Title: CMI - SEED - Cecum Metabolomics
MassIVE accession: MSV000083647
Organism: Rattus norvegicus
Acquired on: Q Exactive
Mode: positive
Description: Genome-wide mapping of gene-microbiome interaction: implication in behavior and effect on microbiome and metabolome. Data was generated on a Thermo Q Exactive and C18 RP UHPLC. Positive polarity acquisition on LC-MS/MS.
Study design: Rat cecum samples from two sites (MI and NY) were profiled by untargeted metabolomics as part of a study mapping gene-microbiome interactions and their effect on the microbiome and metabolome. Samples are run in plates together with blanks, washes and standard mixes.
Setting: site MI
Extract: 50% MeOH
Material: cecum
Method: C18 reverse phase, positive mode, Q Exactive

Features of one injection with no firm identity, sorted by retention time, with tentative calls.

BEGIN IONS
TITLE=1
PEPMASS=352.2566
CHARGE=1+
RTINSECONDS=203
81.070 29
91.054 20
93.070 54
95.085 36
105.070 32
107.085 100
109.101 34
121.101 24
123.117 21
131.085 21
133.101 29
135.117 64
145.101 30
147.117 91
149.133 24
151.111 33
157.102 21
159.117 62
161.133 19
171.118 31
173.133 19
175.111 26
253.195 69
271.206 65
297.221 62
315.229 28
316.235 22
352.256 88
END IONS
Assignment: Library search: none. No confident formula. Neutral losses: 2 H2O to 316.235. By mass alone: 151.111 C10H15O+, 149.133 C11H17+, 147.117 C11H15+, 145.101 C11H13+, 135.117 C10H15+, 133.101 C10H13+, 131.085 C10H11+, 123.117 C9H15+, 121.101 C9H13+, 109.101 C8H13+, 107.085 C8H11+, 105.070 C8H9+, 95.085 C7H11+, 93.070 C7H9+, 91.054 C7H7+, 81.070 C6H9+.

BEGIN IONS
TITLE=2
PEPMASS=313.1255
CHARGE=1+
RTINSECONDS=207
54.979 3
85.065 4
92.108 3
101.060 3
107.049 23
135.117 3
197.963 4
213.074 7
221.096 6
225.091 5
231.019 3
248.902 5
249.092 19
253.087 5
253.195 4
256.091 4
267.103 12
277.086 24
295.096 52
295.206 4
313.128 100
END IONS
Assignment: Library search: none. No confident formula. By mass alone: 135.117 C10H15+, 107.049 C7H7O+, 101.060 C5H9O2+, 85.065 C5H9O+.

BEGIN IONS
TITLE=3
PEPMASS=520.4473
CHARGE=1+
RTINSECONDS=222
55.951 5
72.081 83 C4H10N+
112.937 8
113.944 7
215.190 6
229.795 7
281.059 7
320.826 7
396.329 8
410.303 8
414.337 8
431.687 7
432.347 54 C27H46NO3+ loss of C4H12N2
449.369 7
503.420 35 C31H55N2O3+ loss of NH3
520.447 100 precursor
END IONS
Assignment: C31H58N3O3+; most likely C31H57N3O3 as [M+H]+. No structure assigned. Class: Steroids and steroid derivatives. A better scan would help confirm this.

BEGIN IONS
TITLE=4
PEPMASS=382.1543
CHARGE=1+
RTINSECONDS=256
56.912 3
57.034 2
76.003 3
110.125 3
182.049 64 C6H8N5S+
194.049 24 C7H8N5S+
236.773 3
250.112 100 C11H16N5S+ (*n1cnc2c(NCC=C(C)C)nc(SC)nc21)
251.115 12
355.082 5
365.007 3
382.155 40 precursor
END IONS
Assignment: [M+H]+ of C16H23N5O4S, probably CSc1nc(NCC=C(C)C)c2ncn(C3OC(CO)C(O)C3O)c2n1. Class: Purine nucleosides.
Structure candidates for C16H23N5O4S [M+H]+, most likely first: 0.74 CSc1nc(NCC=C(C)C)c2ncn(C3OC(CO)C(O)C3O)c2n1 | 0.26 something else

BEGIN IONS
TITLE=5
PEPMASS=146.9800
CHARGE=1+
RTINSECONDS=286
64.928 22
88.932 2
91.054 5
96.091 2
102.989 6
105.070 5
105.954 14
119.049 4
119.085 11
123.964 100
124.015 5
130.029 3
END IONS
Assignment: Reads as inorganic or metal-containing ion. A better scan would help confirm this.

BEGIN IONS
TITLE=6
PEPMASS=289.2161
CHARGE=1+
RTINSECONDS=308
74.060 6
81.070 7 C6H9+
88.076 15
93.070 16 C7H9+
95.085 23 C7H11+
105.070 7 C8H9+
107.085 19 C8H11+
109.101 15 C8H13+
119.085 7 C9H11+
121.101 23 C9H13+
122.081 6
133.101 6 C10H13+
135.116 6 C10H15+
147.117 20 C11H15+
149.133 15 C11H17+
157.061 4
161.133 8 C12H17+
179.107 7 C11H15O2+
193.122 6 C12H17O2+ loss of C7H12
242.247 38
271.205 7 C19H27O+ loss of H2O
289.216 100 precursor
END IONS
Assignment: Composition C19H29O2+; not identified further.

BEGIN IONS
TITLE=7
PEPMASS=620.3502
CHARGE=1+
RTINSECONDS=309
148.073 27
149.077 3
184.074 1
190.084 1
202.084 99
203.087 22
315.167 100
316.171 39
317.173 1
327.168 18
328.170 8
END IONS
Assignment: [M+Na]+ of C33H48N4O6, probably Stercobilinogen, CCC1C(=O)NC(Cc2[nH]c(Cc3[nH]c(CC4NC(=O)C(C)C4CC)c(C)c3CCC(=O)O)c(CCC(=O)O)c2C)C1C. What was isolated is the M+1 isotope of that ion.

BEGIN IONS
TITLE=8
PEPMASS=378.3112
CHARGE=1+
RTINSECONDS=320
95.060 8 C5H7N2+
159.161 7
305.295 33 C20H37N2+ loss of C2H3NO2
332.306 48 C21H38N3+ loss of CH2O2
334.321 13 C21H40N3+ loss of CO2
378.311 100 precursor
END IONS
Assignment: C22H40N3O2+; most likely C22H39N3O2 as [M+H]+. No structure assigned. Class: Carboxylic acids and derivatives.
Structure candidates for C22H39N3O2 [M+H]+, most likely first: 0.18 CCCCCCC=CCCCCCCCCNC(Cc1cnc[nH]1)C(=O)O (in silico) | 0.82 something else

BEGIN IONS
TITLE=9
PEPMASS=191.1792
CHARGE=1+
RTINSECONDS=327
53.023 5
67.898 5
69.070 7 C5H9+
83.086 6 C6H11+
93.070 26 C7H9+ loss of C7H14
95.086 51 C7H11+ loss of C7H12
107.085 38 C8H11+ loss of C6H12
109.101 22 C8H13+ loss of C6H10
121.101 49 C9H13+ loss of C5H10
135.081 6
135.116 63 C10H15+ loss of C4H8
142.860 6
146.060 100
148.112 13
149.132 7 C11H17+ loss of C3H6
167.950 8
168.945 6
191.179 97 precursor
END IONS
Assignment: Composition C14H23+; not identified further.

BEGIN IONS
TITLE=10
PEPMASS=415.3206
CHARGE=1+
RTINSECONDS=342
88.061 15
119.086 100 C9H11+
161.086 14
273.221 16 C19H29O+
END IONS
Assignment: Best ion formula, uncertain: C27H43O3+.
Structure candidates for C27H42O3 [M+H]+, most likely first: 0.11 C=C1CCC2(OC1)OC1CC3C4CCC5CC(O)CCC5(C)C4CCC3(C)C1C2C | 0.06 Variecoacetal A, C=C(C)C1CCC2(C)CCC3(C)CC4C(C)CC5(OC)OC(OC)C(=CCC3C12)C45 | 0.83 something else

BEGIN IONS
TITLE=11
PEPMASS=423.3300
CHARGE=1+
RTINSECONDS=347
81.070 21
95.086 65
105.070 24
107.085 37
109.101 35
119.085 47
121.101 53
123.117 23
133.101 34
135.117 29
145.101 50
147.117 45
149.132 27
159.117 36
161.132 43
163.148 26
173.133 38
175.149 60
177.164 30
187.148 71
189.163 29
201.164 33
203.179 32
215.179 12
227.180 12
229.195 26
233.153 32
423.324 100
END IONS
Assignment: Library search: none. Formula candidates: C22H47O7+ (96% of fragment height). By mass alone: 173.133 C13H17+, 163.148 C12H19+, 161.132 C12H17+, 159.117 C12H15+, 149.132 C11H17+, 147.117 C11H15+, 145.101 C11H13+, 135.117 C10H15+, 133.101 C10H13+, 123.117 C9H15+, 121.101 C9H13+, 119.085 C9H11+, 109.101 C8H13+, 107.085 C8H11+, 105.070 C8H9+, 95.086 C7H11+, 81.070 C6H9+.

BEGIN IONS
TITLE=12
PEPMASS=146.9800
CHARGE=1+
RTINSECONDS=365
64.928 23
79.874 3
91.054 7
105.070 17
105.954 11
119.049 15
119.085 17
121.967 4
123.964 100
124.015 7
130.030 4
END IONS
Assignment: Reads as inorganic or metal-containing ion. A better scan would help confirm this.

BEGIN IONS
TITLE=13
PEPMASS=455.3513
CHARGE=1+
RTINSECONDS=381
69.070 8 C5H9+
80.948 10
81.070 7 C6H9+
95.085 31 C7H11+
98.984 44
105.070 7 C8H9+
109.101 11 C8H13+
111.080 48 C7H11O+
121.101 11 C9H13+
147.117 10 C11H15+
149.133 12 C11H17+
155.010 100
161.132 17 C12H17+
163.148 8 C12H19+
175.149 12 C13H19+
177.164 18 C13H21+
189.164 16 C14H21+
191.179 10 C14H23+
201.164 11 C15H21+
203.179 14 C15H23+
229.048 8
391.454 8
409.347 30 C29H45O+ loss of CH2O2
END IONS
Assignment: Composition C30H47O3+; not identified further. Class: Prenol lipids.

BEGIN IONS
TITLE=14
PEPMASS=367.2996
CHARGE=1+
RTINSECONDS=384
86.997 6
90.977 6
103.902 5
106.894 6
126.905 6
135.117 7 C10H15+
147.118 6 C11H15+
159.117 100 C12H15+
161.133 9 C12H17+
173.132 14 C13H17+
355.830 6
367.298 58 precursor
END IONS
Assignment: Best ion formula, uncertain: C26H39O+.
Structure candidates for C26H38O [M+H]+, most likely first: 0.19 Cc1ccc(C2CCC3C4CCC5CC(O)CCC5(C)C4CCC23C)cc1 | 0.07 Cc1cccc(C2CCC3C4CCC5CC(O)CCC5(C)C4CCC23C)c1 | 0.74 something else

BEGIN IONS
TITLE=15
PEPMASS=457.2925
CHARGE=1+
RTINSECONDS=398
77.950 5
106.009 5
141.186 5
144.006 7 C5H4O5+•
397.273 61
440.700 6
457.291 100 precursor
END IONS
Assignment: Best ion formula, uncertain: C26H42NaO5+.
Structure candidates for C26H42O5 [M+Na]+, most likely first: 0.11 CC(=O)OC1CC2C3(C)CCC(OC(C)=O)C(C)(C)C3CCC2(C)C2(C)CCC(O)C12 | 0.89 something else

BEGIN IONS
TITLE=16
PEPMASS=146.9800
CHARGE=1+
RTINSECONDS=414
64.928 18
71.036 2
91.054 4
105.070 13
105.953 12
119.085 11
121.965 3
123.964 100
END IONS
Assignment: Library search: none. No confident formula.

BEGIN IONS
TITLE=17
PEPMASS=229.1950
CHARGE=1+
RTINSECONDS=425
121.101 4 C9H13+
133.101 3 C10H13+ loss of C7H12
159.117 5 C12H15+ loss of C5H10
173.134 7
229.195 100 precursor
END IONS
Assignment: Composition C17H25+; not identified further.

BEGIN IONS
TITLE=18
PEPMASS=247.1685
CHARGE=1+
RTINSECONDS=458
62.052 5
66.018 8
124.087 73
133.101 16 C10H13+
145.101 8 C11H13+
160.961 7
201.163 100 C15H21+ loss of CH2O2
231.046 7
231.274 7
END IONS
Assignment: Best ion formula, uncertain: C16H23O2+.

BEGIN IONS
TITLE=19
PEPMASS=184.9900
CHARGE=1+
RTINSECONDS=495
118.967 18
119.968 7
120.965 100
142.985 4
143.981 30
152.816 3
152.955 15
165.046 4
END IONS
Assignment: Reads as inorganic or metal-containing ion.
